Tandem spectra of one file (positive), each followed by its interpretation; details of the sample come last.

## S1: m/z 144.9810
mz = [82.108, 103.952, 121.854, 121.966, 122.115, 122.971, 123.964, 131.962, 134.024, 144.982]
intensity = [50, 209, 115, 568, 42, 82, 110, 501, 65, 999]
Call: Reads as inorganic or metal-containing ion. Estimated probability 0.80. tR 512 s.

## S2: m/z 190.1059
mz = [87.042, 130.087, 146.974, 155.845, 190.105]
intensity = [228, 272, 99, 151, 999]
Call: Tentative composition C8H16NO4+. This scan alone may not settle the call. tR 516 s.

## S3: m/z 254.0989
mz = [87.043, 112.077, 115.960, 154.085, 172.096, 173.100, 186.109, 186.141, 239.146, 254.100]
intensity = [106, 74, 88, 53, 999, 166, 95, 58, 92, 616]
assignment = ["C4H7O2+", "C6H10NO+", "", "C8H12NO2+", "", "", "", "", "", "C10H17NNaO5+ (precursor)"]
Call: Tentative composition C10H17NNaO5+. Another ion of the same compound would help confirm this. Estimated probability 0.71. tR 517 s.

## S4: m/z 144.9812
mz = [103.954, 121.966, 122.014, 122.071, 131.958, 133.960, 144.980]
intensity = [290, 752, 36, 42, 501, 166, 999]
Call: Reads as inorganic or metal-containing ion. Estimated probability 0.80. tR 518 s.

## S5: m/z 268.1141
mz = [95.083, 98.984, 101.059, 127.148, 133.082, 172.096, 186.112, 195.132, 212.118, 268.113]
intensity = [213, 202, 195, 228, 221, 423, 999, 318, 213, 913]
assignment = ["", "", "C5H9O2+", "C9H19+", "", "C8H14NO3+ (C3H5NaO2 lost)", "C9H16NO3+ (C2H3NaO2 lost)", "", "", "C11H19NNaO5+ (precursor)"]
Call: Ion C11H19NNaO5+, likely [M+Na]+ of C11H19NO5; structure open. This scan alone may not settle the call. Estimated probability 0.71. tR 518 s.
Ranked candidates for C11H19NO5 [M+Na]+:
- CCC(=O)OCCN(CCOC(C)=O)C(C)=O (in silico), p=0.08
- 2-[formyl(2-propanoyloxyethyl)amino]ethyl propanoate, CCC(=O)OCCN(C=O)CCOC(=O)CC, p=0.07
- none of these, p=0.85

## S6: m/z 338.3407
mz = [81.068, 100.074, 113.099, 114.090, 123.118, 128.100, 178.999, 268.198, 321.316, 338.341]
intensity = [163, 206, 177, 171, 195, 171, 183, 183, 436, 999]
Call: Tentative composition C22H44NO+. tR 518 s.

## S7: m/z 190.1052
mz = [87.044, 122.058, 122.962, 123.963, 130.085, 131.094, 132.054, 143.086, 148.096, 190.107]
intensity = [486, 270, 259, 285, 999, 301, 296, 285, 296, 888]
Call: Small ions: 148.096 C6H14NO3+. tR 518 s.

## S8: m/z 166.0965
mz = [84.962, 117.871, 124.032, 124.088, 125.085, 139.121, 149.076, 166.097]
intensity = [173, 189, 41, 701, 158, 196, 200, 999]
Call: Tentative composition C8H12N3O+. This scan alone may not settle the call. tR 518 s.

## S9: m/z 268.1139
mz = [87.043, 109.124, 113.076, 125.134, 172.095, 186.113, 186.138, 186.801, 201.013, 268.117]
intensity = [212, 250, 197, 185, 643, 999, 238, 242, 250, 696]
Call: Tentative composition C11H19NNaO5+. This scan alone may not settle the call. tR 519 s.

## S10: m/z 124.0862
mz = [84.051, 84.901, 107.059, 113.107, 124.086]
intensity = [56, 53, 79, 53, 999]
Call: Composition C6H10N3+; not identified further. This scan alone may not settle the call. tR 520 s.

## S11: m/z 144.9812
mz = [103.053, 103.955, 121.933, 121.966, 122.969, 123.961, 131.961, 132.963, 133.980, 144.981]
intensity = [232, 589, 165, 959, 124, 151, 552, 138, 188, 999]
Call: Reads as inorganic or metal-containing ion. Estimated probability 0.80. tR 521 s.

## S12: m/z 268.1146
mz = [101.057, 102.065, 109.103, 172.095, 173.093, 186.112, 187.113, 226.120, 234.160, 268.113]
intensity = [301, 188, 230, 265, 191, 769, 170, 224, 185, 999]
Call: Composition C11H19NNaO5+; not identified further. This scan alone may not settle the call. tR 521 s.

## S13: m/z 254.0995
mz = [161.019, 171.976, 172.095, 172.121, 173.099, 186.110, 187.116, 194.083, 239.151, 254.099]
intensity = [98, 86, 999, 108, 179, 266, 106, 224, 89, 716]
assignment = ["", "", "C6H15NNaO3+ (C4H2O2 lost)", "", "", "", "", "C10H12NO3+ (H5NaO2 lost)", "", "C10H17NNaO5+ (precursor)"]
Call: Ion C10H17NNaO5+, likely [M+Na]+ of C10H17NO5; structure open. Another ion of the same compound would help confirm this. Estimated probability 0.73. tR 522 s.

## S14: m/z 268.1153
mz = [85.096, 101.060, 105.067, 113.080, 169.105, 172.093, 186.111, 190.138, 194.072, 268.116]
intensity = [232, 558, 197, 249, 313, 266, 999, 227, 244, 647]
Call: Composition C11H19NNaO5+; not identified further. This scan alone may not settle the call. tR 522 s.

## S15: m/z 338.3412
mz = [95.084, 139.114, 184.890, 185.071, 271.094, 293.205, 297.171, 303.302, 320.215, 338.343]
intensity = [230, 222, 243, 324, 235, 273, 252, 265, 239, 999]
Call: Tentative composition C22H44NO+. This scan alone may not settle the call. Much of the strong signal is not assigned to this ion. tR 522 s.

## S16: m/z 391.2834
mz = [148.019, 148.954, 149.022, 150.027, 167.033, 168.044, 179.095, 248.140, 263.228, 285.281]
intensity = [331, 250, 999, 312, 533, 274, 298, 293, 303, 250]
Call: Tentative composition C24H39O4+. Much of the strong signal is not assigned to this ion. tR 525 s.

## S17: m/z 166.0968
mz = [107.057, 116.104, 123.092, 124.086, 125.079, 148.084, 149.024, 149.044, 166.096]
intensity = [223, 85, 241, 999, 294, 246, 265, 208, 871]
assignment = ["", "", "C7H11N2+ (HNCO lost)", "C6H10N3+ (C2H2O lost)", "", "", "", "", "C8H12N3O+ (precursor)"]
Call: Ion C8H12N3O+, likely [M+H]+ of C8H11N3O; structure open. This scan alone may not settle the call. Estimated probability 0.77. tR 525 s.

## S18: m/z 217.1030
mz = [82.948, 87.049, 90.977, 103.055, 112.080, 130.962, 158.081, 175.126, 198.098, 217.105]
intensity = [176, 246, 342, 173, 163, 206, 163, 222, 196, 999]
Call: Reads as inorganic or metal-containing ion. This scan alone may not settle the call. Estimated probability 0.77. tR 526 s.

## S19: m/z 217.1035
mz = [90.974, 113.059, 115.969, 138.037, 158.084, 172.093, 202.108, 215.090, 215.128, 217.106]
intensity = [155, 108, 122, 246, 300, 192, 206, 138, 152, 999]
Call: Reads as inorganic or metal-containing ion. This scan alone may not settle the call. Estimated probability 0.66. tR 527 s.

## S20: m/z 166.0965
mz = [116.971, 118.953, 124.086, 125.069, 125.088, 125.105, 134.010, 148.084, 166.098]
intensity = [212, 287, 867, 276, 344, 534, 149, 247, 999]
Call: Tentative composition C8H12N3O+. This scan alone may not settle the call. tR 527 s.

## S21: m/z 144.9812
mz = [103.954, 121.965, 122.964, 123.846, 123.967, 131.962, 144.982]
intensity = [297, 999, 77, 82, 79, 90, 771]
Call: Reads as inorganic or metal-containing ion. Estimated probability 0.80. tR 529 s.

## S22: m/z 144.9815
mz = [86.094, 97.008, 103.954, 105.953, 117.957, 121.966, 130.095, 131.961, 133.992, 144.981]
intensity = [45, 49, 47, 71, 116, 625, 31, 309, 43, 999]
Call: Reads as inorganic or metal-containing ion. Estimated probability 0.80. tR 530 s.

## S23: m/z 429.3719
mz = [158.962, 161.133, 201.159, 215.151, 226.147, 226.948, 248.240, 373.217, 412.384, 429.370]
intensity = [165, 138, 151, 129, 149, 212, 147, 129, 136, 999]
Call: Composition C29H49O2+; not identified further. This scan alone may not settle the call. Much of the strong signal is not assigned to this ion. tR 534 s.

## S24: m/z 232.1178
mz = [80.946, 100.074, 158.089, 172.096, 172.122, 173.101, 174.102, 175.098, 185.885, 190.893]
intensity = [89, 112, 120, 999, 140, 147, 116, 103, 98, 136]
assignment = ["", "C5H10NO+", "", "C8H14NO3+ (C2H4O2 lost)", "", "", "", "C8H15O4+ (C2H3NO lost)", "", ""]
Call: Tentative composition C10H18NO5+. This scan alone may not settle the call. Estimated probability 0.73. tR 534 s.

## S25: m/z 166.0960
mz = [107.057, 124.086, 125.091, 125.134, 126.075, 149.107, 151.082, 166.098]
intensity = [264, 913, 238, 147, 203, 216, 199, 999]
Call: Tentative composition C8H12N3O+. This scan alone may not settle the call. tR 536 s.

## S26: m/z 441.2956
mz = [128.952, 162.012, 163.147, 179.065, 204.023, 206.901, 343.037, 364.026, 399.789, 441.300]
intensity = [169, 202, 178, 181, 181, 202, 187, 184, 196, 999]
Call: Tentative composition C26H42NaO4+. Another ion of the same compound would help confirm this. Much of the strong signal is not assigned to this ion. tR 538 s.

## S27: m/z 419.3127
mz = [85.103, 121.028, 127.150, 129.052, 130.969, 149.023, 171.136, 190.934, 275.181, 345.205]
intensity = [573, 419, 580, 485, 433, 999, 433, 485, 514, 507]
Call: Composition C26H43O4+; not identified further. This scan alone may not settle the call. Much of the strong signal is not assigned to this ion. tR 539 s.

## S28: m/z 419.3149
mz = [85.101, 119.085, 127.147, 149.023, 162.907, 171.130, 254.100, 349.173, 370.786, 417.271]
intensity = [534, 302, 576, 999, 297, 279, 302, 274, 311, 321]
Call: Ion C26H43O4+, likely [M+H]+ of C26H42O4; structure open. Much of the strong signal is not assigned to this ion. tR 543 s.

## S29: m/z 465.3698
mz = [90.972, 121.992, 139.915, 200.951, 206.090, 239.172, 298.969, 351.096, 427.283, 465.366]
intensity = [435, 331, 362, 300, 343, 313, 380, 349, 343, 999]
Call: Tentative composition C30H50NaO2+. Another ion of the same compound would help confirm this. Much of the strong signal is not assigned to this ion. tR 543 s.

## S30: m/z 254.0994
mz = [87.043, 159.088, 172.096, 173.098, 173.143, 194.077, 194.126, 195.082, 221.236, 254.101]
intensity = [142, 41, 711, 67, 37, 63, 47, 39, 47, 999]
assignment = ["C4H7O2+", "", "C8H14NO3+ (C2H3NaO2 lost)", "", "", "C8H13NNaO3+ (C2H4O2 lost)", "", "", "", "C10H17NNaO5+ (precursor)"]
Call: Tentative composition C10H17NNaO5+. Another ion of the same compound would help confirm this. Estimated probability 0.86. tR 552 s.

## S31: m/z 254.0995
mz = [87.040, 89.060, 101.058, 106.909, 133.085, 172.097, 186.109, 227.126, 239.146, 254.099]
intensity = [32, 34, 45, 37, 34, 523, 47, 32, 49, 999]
assignment = ["", "C4H9O2+", "C5H9O2+", "", "C6H13O3+", "C8H14NO3+ (C2H3NaO2 lost)", "", "", "", "C10H17NNaO5+ (precursor)"]
Call: Tentatively 2-[acetyl(2-acetyloxyethyl)amino]ethyl acetate, CC(=O)OCCN(CCOC(C)=O)C(C)=O (C10H17NO5, [M+Na]+). Likely class: Carboxylic acids and derivatives. This scan alone may not settle the call. Estimated probability 0.55. tR 554 s.
Ranked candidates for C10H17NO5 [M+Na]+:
- 2-[acetyl(2-acetyloxyethyl)amino]ethyl acetate, CC(=O)OCCN(CCOC(C)=O)C(C)=O, p=0.55
- none of these, p=0.45

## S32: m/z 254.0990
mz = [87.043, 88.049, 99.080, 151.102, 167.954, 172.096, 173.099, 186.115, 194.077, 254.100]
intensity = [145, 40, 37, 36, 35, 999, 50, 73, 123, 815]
assignment = ["C4H7O2+", "", "", "", "", "", "", "", "C8H13NNaO3+ (C2H4O2 lost)", "C10H17NNaO5+ (precursor)"]
Call: Tentatively 2-[acetyl(2-acetyloxyethyl)amino]ethyl acetate, CC(=O)OCCN(CCOC(C)=O)C(C)=O (C10H17NO5, [M+Na]+). Likely class: Carboxylic acids and derivatives. This scan alone may not settle the call. Estimated probability 0.55. tR 557 s.
Ranked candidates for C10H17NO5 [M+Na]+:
- 2-[acetyl(2-acetyloxyethyl)amino]ethyl acetate, CC(=O)OCCN(CCOC(C)=O)C(C)=O, p=0.55
- none of these, p=0.45

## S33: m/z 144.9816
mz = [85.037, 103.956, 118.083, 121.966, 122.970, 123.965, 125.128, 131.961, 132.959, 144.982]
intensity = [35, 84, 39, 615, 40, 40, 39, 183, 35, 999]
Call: Reads as inorganic or metal-containing ion. Estimated probability 0.80. tR 562 s.

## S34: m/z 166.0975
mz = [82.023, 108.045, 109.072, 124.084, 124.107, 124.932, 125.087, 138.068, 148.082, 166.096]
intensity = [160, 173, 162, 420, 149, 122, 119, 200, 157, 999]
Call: Composition C8H12N3O+; not identified further. This scan alone may not settle the call. tR 563 s.

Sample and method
Species: Homo sapiens
MS platform: maXis
Study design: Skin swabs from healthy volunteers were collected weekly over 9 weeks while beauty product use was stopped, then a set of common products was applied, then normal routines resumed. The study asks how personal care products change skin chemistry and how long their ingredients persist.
Clinical group: healthy
Material: skin swab, Foot
Method: C18 positive ESI, maXis Q-TOF
Time: week 0
Treatment: personal products before study
Project: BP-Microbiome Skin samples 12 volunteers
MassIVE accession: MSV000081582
